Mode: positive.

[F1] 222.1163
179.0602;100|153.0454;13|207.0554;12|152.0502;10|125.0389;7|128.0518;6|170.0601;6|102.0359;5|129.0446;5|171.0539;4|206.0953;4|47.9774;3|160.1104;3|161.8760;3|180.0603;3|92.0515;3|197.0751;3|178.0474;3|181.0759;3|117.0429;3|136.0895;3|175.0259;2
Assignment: Ranked ion formulas (unconfirmed): C9H20NO3S+ (44% of fragment height). RT 4.8 min.

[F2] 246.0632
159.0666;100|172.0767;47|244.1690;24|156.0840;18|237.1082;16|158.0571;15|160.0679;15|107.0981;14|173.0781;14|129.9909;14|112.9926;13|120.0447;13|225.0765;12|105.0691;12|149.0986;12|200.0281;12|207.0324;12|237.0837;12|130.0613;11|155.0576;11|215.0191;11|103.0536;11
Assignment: Low-mass fragments fit 103.0536 C8H7+. RT 4.4 min.

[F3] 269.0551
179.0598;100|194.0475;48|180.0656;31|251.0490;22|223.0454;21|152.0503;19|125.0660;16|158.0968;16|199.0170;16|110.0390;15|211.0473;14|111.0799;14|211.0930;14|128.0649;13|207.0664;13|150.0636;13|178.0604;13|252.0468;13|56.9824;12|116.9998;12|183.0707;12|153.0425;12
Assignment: [M+H]+ of C14H8N2O4; a weak lead is Phenazine-1,6-dicarboxylic acid, O=C(O)c1cccc2nc3c(C(=O)O)cccc3nc12 or something close to it. Much of the strong signal is not assigned to this ion. RT 4.3 min.

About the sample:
Study organism: Pseudomonas aeruginosa group
Acquired on: maXis
Health: cystic fibrosis
Setting: pH 8
Material: sputum culture in artificial CF medium
Data set: WinCF pH Experiments
MassIVE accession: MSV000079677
